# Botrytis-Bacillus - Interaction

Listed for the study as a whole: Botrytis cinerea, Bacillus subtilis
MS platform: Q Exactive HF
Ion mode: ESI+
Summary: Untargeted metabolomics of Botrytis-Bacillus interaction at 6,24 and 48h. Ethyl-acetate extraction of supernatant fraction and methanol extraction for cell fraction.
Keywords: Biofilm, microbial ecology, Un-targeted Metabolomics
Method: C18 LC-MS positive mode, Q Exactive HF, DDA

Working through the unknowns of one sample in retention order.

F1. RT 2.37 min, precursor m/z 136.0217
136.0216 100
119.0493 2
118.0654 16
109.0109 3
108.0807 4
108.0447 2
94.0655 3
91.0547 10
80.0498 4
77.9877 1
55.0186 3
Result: Tentative composition C7H6NS+.

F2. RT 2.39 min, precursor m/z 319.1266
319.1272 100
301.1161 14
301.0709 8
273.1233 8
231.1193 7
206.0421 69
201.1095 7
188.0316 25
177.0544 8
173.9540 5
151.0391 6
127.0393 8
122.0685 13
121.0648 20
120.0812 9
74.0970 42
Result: Neutral losses: H2O to 301.1161. Low-mass fragments fit 151.0391 C8H7O3+, 127.0393 C6H7O3+, 121.0648 C8H9O+, 120.0812 C8H10N+, 74.0970 C4H12N+.

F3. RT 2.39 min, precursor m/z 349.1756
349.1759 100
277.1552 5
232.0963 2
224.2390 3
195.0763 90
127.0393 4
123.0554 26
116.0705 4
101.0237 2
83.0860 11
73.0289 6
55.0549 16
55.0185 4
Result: Tentative composition C18H25N2O5+.
Peak formulas, by exact mass: 55.0185 = C3H3O+ | 55.0549 = C4H7+ | 73.0289 = C3H5O2+ | 83.0860 = C6H11+ | 116.0705 = C5H10NO2+ | 123.0554 = C6H7N2O+ | 127.0393 = C6H7O3+ | 195.0763 = C9H11N2O3+ | 277.1552 = C15H21N2O3+ (C3H4O2 lost) | 349.1759 = C18H25N2O5+ precursor

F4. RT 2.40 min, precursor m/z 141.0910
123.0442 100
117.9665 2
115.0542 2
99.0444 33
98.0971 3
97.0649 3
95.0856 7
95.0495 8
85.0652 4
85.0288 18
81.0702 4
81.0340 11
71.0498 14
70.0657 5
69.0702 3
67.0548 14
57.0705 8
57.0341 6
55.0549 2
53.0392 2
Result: Likely formula C8H12O2 ([M+H]+, ion C8H13O2+).

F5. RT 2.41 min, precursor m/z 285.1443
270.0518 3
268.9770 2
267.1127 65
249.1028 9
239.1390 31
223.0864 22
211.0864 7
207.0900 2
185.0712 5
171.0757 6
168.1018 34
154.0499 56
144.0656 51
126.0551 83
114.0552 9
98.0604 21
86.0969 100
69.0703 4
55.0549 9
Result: Tentative composition C13H21N2O5+.
Peak formulas, by exact mass: 55.0549 = C4H7+ | 86.0969 = C5H12N+ | 98.0604 = C5H8NO+ | 114.0552 = C5H8NO2+ | 126.0551 = C6H8NO2+ | 144.0656 = C6H10NO3+ | 154.0499 = C7H8NO3+ | 168.1018 = C9H14NO2+ | 185.0712 = C11H9N2O+ | 239.1390 = C12H19N2O3+ (CH2O2 lost)
Candidates for C13H20N2O5 [M+H]+, with the chance of each: CCC(C)C(NC(=O)CCN1C(=O)CCC1=O)C(=O)O 0.06 | CCC(C)C(NC(=O)C(C)N1C(=O)CCC1=O)C(=O)O 0.04 | something else 0.90

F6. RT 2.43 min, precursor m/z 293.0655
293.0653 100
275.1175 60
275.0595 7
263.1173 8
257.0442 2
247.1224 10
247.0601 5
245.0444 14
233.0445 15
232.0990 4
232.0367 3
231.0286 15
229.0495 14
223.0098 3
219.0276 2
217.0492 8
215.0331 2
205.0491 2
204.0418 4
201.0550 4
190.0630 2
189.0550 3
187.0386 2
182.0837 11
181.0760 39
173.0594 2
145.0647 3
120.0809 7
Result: Neutral losses: C2H4O2 to 233.0445, CH2O2 + H2O to 229.0495.

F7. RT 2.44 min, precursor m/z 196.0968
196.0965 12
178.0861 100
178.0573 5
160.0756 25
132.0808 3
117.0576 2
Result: Likely formula C10H13NO3 ([M+H]+, ion C10H14NO3+).
Peak formulas, by exact mass: 160.0756 = C10H10NO+ (2 H2O lost) | 178.0861 = C10H12NO2+ (H2O lost) | 196.0965 = C10H14NO3+ precursor
Candidates for C10H13NO3 [M+H]+, with the chance of each: CCCNc1c(O)cccc1C(=O)O 0.10 | 2-(4-hydroxyanilino)butanoic acid, CCC(Nc1ccc(O)cc1)C(=O)O 0.04 | something else 0.86

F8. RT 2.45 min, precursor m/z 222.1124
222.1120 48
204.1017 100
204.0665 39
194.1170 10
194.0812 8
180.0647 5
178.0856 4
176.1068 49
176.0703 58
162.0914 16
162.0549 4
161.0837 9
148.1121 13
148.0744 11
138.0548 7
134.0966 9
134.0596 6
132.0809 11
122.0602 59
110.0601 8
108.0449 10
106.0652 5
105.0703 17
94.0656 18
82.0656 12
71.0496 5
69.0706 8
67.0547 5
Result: Likely formula C12H15NO3 ([M+H]+, ion C12H16NO3+).
Peak formulas, by exact mass: 67.0547 = C5H7+ | 69.0706 = C5H9+ | 71.0496 = C4H7O+ | 82.0656 = C5H8N+ | 94.0656 = C6H8N+ | 105.0703 = C8H9+ | 106.0652 = C7H8N+ | 108.0449 = C6H6NO+ | 110.0601 = C6H8NO+ | 122.0602 = C7H8NO+ | 132.0809 = C9H10N+ (C3H6O3 lost) | 134.0596 = C8H8NO+ (C4H8O2 lost) | 134.0966 = C9H12N+ (C3H4O3 lost) | 138.0548 = C7H8NO2+ (C5H8O lost) | 148.1121 = C10H14N+ (C2H2O3 lost) | 162.0549 = C9H8NO2+ (C3H8O lost) | 162.0914 = C10H12NO+ (C2H4O2 lost) | 176.0703 = C10H10NO2+ (C2H6O lost) | 176.1068 = C11H14NO+ (CH2O2 lost) | 194.0812 = C10H12NO3+ (C2H4 lost) | 204.1017 = C12H14NO2+ (H2O lost) | 222.1120 = C12H16NO3+ precursor

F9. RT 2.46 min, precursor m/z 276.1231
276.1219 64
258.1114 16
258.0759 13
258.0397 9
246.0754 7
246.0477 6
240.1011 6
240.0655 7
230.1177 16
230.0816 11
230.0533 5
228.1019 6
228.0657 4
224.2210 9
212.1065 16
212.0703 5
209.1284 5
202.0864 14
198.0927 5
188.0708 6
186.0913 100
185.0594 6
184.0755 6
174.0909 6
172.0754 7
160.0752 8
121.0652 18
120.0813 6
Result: Neutral losses: CH2O2 to 230.1177, C2H6O to 230.0816, CH2O2 + H2O to 212.1065. Tentative formulas, best first: C15H18NO4+ (44% of fragment height). The first would be C15H17NO4 as [M+H]+. Under C15H18NO4+: fragments: 230.1177 C14H16NO2+, 230.0816 C13H12NO3+, 228.1019 C14H14NO2+, 228.0657 C13H10NO3+, 212.0703 C13H10NO2+, 202.0864 C12H12NO2+, 198.0927 C13H12NO+, 188.0708 C11H10NO2+, 186.0913 C12H12NO+, 185.0594 C12H9O2+, 184.0755 C12H10NO+, 174.0909 C11H12NO+, 172.0754 C11H10NO+, 160.0752 C10H10NO+, 121.0652 C8H9O+, 120.0813 C8H10N+.

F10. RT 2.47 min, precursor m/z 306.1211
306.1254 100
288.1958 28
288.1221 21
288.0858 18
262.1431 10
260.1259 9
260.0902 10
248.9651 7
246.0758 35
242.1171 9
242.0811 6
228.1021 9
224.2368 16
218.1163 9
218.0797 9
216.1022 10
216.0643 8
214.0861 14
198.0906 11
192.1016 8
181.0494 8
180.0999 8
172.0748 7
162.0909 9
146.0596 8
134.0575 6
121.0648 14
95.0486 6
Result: Low-mass fragments fit 121.0648 C8H9O+.

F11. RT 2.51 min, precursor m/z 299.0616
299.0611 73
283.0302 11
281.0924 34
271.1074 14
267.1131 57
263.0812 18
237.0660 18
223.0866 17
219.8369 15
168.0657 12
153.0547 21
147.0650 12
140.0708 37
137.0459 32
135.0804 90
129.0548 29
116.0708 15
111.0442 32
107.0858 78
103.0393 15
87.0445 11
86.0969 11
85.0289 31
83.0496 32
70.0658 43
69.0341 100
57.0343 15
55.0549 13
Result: Low-mass fragments fit 137.0459 C5H5N4O+, 103.0393 C4H7O3+, 87.0445 C4H7O2+, 86.0969 C5H12N+, 85.0289 C4H5O2+, 83.0496 C5H7O+, 69.0341 C4H5O+.

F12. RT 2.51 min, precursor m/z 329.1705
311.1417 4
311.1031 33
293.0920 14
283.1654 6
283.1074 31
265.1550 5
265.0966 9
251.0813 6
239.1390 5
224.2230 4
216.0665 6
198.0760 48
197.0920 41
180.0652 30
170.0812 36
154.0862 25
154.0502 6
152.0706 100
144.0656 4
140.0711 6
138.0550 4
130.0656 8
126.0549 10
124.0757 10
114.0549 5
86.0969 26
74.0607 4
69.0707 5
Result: Likely formula C15H24N2O6 ([M+H]+, ion C15H25N2O6+). Likely class: Carboxylic acids and derivatives.
Peak formulas, by exact mass: 69.0707 = C5H9+ | 74.0607 = C3H8NO+ | 86.0969 = C5H12N+ | 114.0549 = C5H8NO2+ | 124.0757 = C7H10NO+ | 126.0549 = C6H8NO2+ | 130.0656 = C9H8N+ | 138.0550 = C7H8NO2+ | 140.0711 = C7H10NO2+ | 144.0656 = C6H10NO3+ | 152.0706 = C8H10NO2+ | 154.0502 = C7H8NO3+ | 154.0862 = C8H12NO2+ | 170.0812 = C8H12NO3+ | 180.0652 = C9H10NO3+ | 197.0920 = C9H13N2O3+ | 198.0760 = C9H12NO4+ | 216.0665 = C12H10NO3+ | 239.1390 = C12H19N2O3+ (C3H6O3 lost) | 265.1550 = C14H21N2O3+ (CH2O2 + H2O lost) | 283.1654 = C14H23N2O4+ (CH2O2 lost)

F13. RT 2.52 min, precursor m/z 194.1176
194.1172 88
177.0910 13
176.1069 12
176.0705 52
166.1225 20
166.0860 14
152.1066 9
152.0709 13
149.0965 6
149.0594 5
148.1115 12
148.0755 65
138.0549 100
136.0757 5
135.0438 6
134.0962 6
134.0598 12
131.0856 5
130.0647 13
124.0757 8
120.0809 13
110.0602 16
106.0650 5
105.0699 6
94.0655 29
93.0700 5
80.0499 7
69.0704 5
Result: Likely formula C11H15NO2 ([M+H]+, ion C11H16NO2+).
Peak formulas, by exact mass: 69.0704 = C5H9+ | 80.0499 = C5H6N+ | 93.0700 = C7H9+ | 94.0655 = C6H8N+ | 105.0699 = C8H9+ (C3H7NO2 lost) | 106.0650 = C7H8N+ (C4H8O2 lost) | 110.0602 = C6H8NO+ (C5H8O lost) | 120.0809 = C8H10N+ (C3H6O2 lost) | 124.0757 = C7H10NO+ (C4H6O lost) | 130.0647 = C9H8N+ (C2H8O2 lost) | 131.0856 = C10H11+ (CH5NO2 lost) | 134.0598 = C8H8NO+ (C3H8O lost) | 134.0962 = C9H12N+ (C2H4O2 lost) | 135.0438 = C8H7O2+ (C3H9N lost) | 136.0757 = C8H10NO+ (C3H6O lost) | 138.0549 = C7H8NO2+ (C4H8 lost) | 148.0755 = C9H10NO+ (C2H6O lost) | 148.1115 = C10H14N+ (CH2O2 lost) | 149.0594 = C9H9O2+ (C2H7N lost) | 149.0965 = C10H13O+ (CH3NO lost) | 152.0709 = C8H10NO2+ (C3H6 lost) | 152.1066 = C9H14NO+ (C2H2O lost) | 166.0860 = C9H12NO2+ (C2H4 lost) | 166.1225 = C10H16NO+ (CO lost) | 176.1069 = C11H14NO+ (H2O lost) | 177.0910 = C11H13O2+ (NH3 lost) | 194.1172 = C11H16NO2+ precursor

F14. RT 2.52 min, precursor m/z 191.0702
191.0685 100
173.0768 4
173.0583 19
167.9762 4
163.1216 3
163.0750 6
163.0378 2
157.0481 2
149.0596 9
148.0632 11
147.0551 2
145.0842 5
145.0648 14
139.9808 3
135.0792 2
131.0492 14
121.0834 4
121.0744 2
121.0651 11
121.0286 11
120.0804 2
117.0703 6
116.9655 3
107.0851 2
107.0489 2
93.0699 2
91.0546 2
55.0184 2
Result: Neutral losses: CO to 163.0750, C2H2O to 149.0596, CH2O2 to 145.0648, C2H4O2 to 131.0492. Low-mass fragments fit 145.0648 C10H9O+, 131.0492 C9H7O+, 121.0651 C8H9O+, 117.0703 C9H9+, 93.0699 C7H9+, 91.0546 C7H7+, 55.0184 C3H3O+.

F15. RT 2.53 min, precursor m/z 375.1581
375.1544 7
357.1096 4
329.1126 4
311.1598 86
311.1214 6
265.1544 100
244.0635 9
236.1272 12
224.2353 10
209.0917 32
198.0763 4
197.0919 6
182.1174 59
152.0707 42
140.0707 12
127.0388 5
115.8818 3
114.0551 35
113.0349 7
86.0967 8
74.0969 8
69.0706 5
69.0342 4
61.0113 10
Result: Low-mass fragments fit 152.0707 C8H10NO2+, 140.0707 C7H10NO2+, 114.0551 C5H8NO2+, 113.0349 C4H5N2O2+, 86.0967 C5H12N+, 74.0969 C4H12N+.

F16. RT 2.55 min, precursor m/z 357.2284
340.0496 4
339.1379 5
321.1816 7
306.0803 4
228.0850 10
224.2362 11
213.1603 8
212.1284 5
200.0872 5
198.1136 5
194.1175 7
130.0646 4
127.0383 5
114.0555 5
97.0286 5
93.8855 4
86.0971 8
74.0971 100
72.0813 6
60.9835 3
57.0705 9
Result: Low-mass fragments fit 114.0555 C5H8NO2+, 86.0971 C5H12N+, 74.0971 C4H12N+, 72.0813 C4H10N+, 57.0705 C4H9+. Tentative formulas, best first: C20H29N4O2+ (54% of fragment height).

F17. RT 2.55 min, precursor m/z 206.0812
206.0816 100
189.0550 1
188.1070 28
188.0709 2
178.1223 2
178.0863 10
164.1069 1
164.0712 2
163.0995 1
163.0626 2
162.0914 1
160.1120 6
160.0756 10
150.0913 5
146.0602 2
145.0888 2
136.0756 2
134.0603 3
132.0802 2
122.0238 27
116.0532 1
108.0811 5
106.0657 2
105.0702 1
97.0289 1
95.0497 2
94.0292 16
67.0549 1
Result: Ion formula C11H12NO3+; adduct and structure open.
Peak formulas, by exact mass: 94.0292 = C5H4NO+ | 95.0497 = C6H7O+ | 97.0289 = C5H5O2+ | 106.0657 = C7H8N+ | 108.0811 = C7H10N+ (C4H2O3 lost) | 122.0238 = C6H4NO2+ (C5H8O lost) | 132.0802 = C9H10N+ (C2H2O3 lost) | 134.0603 = C8H8NO+ (C3H4O2 lost) | 136.0756 = C8H10NO+ (C3H2O2 lost) | 146.0602 = C9H8NO+ (C2H4O2 lost) | 150.0913 = C9H12NO+ (C2O2 lost) | 160.0756 = C10H10NO+ (CH2O2 lost) | 162.0914 = C10H12NO+ (CO2 lost) | 164.0712 = C9H10NO2+ (C2H2O lost) | 178.0863 = C10H12NO2+ (CO lost) | 188.0709 = C11H10NO2+ (H2O lost) | 189.0550 = C11H9O3+ (NH3 lost) | 206.0816 = C11H12NO3+ precursor

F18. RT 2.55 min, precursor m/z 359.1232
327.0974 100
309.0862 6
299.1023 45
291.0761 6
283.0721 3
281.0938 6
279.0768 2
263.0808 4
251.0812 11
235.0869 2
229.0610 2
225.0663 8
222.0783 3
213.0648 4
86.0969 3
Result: Neutral losses: CH4O to 327.0974, C2H4O2 to 299.1023. Tentative formulas, best first: C14H25NaO7P+ (85% of fragment height).

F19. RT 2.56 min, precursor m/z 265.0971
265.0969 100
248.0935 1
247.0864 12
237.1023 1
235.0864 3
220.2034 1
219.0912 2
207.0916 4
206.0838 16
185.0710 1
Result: [M+H]+ of C16H12N2O2, probably Perlolyrine, OCc1ccc(-c2nccc3c2[nH]c2ccccc23)o1.
Peak formulas, by exact mass: 185.0710 = C11H9N2O+ (C5H4O lost) | 206.0838 = C14H10N2+• | 207.0916 = C14H11N2+ (C2H2O2 lost) | 235.0864 = C15H11N2O+ (CH2O lost) | 237.1023 = C15H13N2O+ (CO lost) | 247.0864 = C16H11N2O+ (H2O lost) | 265.0969 = C16H13N2O2+ precursor
Candidates for C16H12N2O2 [M+H]+, with the chance of each: Perlolyrine, OCc1ccc(-c2nccc3c2[nH]c2ccccc23)o1 0.73 | something else 0.27
